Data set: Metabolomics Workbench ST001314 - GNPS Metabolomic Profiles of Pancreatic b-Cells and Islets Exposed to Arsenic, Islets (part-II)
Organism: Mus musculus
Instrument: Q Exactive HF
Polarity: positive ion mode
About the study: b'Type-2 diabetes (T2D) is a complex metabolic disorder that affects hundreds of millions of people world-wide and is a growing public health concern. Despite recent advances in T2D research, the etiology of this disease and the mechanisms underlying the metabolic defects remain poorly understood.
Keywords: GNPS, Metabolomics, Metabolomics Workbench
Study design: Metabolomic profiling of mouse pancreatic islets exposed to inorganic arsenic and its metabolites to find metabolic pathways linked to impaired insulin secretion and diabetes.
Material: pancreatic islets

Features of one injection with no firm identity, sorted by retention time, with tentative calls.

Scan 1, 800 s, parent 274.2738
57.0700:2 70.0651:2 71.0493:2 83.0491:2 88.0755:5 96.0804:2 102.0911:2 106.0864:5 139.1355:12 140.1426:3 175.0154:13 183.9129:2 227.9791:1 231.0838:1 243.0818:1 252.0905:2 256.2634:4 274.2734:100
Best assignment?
The ion is C16H36NO2+. (p = 0.98).
Annotated peaks: 57.0700 C4H9+; 70.0651 C4H8N+; 71.0493 C4H7O+; 83.0491 C5H7O+; 88.0755 C4H10NO+; 96.0804 C6H10N+; 102.0911 C5H12NO+; 106.0864 C4H12NO2+; 140.1426 C9H18N+; 256.2634 C16H34NO+; 274.2734 precursor
Possible structures for C16H32O2 [M+NH4]+ (probability): Palmitic acid, CCCCCCCCCCCCCCCC(=O)O (0.17); none of these (0.83)

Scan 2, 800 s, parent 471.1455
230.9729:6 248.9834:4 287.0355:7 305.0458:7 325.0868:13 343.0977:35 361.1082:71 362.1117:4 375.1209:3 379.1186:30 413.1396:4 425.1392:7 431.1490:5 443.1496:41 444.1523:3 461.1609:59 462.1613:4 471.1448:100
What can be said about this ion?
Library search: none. No confident formula. Losses from the precursor: CO to 443.1496, CH2O2 to 425.1392, C6H10O4 to 325.0868.

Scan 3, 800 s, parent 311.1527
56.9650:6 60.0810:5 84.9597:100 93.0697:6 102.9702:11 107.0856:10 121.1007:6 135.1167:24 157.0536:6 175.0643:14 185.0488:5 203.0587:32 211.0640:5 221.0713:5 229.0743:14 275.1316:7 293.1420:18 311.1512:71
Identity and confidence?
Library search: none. No confident formula. Losses from the precursor: H2O to 293.1420.

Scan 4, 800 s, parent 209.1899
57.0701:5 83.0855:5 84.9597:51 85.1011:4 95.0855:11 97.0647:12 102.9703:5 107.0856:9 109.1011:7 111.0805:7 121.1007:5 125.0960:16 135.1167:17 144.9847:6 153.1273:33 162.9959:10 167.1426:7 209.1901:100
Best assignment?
The ion is C14H25O+. A better scan would help confirm this. (p = 0.98).
Annotated peaks: 57.0701 C4H9+; 83.0855 C6H11+; 85.1011 C6H13+; 95.0855 C7H11+; 97.0647 C6H9O+; 107.0856 C8H11+; 109.1011 C8H13+; 111.0805 C7H11O+; 121.1007 C9H13+; 125.0960 C8H13O+; 135.1167 C10H15+; 153.1273 C10H17O+; 167.1426 C11H19O+; 209.1901 precursor
Possible structures for C14H26O2 [M+H-H2O]+ (probability): 2,4,7,9-Tetramethyl-5-decyne-4,7-diol, CC(C)CC(C)(O)C#CC(C)(O)CC(C)C (0.26); none of these (0.74)

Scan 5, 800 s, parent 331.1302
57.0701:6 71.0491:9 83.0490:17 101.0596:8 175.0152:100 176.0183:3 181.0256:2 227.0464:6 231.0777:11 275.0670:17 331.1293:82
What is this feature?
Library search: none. Ranked ion formulas (unconfirmed): C15H24O6P+, score 0.65; C20H20NaO3+, score 0.26. The first would be C15H23O6P as [M+H]+. Under C15H24O6P+: peaks explained: 275.0670 C11H16O6P+, 231.0777 C10H16O4P+, 227.0464 C10H12O4P+, 175.0152 C6H8O4P+, 101.0596 C5H9O2+, 83.0490 C5H7O+, 71.0491 C4H7O+, 57.0701 C4H9+. Losses from the precursor: C4H8 to 275.0670.

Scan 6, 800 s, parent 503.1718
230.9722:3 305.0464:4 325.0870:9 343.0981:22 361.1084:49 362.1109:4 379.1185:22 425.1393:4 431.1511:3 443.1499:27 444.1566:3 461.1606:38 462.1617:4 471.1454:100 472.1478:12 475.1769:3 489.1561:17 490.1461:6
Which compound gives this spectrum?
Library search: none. No confident formula. Losses from the precursor: CH4O to 471.1454, C2H2O to 461.1606, C2H4O2 to 443.1499.

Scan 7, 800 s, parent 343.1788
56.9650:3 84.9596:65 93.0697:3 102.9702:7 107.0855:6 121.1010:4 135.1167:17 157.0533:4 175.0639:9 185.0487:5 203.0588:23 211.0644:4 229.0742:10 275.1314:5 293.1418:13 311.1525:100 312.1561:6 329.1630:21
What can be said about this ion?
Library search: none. No confident formula. Losses from the precursor: CH4O to 311.1525.

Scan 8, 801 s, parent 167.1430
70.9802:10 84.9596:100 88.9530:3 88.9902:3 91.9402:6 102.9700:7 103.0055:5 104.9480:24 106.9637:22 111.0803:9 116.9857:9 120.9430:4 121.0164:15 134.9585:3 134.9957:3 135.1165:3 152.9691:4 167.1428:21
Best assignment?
The ion is C11H19O+. Possibly formed in the source. Some main peaks are unassigned, so the spectrum may be mixed.

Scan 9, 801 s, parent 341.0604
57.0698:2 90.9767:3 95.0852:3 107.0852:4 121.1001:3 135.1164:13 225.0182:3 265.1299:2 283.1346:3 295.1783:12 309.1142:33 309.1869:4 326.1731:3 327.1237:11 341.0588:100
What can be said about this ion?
The ion is C20H14NaO2S+. Another ion of the same compound would help confirm this.

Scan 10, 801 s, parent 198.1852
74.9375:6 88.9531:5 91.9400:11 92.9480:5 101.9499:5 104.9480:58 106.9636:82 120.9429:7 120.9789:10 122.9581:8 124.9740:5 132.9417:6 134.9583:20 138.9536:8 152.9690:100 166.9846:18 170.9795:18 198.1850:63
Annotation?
Reads as inorganic or metal-containing ion. (p = 0.80)

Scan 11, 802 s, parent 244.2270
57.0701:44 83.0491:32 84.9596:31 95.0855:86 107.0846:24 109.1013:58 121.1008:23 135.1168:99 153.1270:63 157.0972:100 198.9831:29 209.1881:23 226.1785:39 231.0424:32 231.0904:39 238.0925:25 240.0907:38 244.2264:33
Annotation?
C14H30NO2+; most likely C14H26O2 as [M+NH4]+. No structure assigned.

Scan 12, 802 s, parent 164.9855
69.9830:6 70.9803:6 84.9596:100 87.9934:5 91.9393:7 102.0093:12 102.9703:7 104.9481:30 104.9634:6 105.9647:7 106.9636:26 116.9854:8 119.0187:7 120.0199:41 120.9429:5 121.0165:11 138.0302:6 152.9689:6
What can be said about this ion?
Reads as inorganic or metal-containing ion. (p = 0.80)

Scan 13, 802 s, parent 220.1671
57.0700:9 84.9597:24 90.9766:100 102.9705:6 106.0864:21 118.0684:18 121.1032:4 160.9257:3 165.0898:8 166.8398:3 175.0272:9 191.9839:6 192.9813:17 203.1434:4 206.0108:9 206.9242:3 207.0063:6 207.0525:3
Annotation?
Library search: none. No confident formula.

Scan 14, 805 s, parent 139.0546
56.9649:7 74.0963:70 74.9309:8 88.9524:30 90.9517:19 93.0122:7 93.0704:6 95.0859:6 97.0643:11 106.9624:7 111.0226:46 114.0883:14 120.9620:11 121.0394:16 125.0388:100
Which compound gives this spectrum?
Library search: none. No confident formula. Losses from the precursor: C2H4 to 111.0226.

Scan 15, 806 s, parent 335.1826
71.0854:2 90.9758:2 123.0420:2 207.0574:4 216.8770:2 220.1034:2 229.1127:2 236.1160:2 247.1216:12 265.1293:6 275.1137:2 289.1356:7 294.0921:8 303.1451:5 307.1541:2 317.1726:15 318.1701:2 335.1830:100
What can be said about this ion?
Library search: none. No confident formula. Losses from the precursor: H2O to 317.1726.
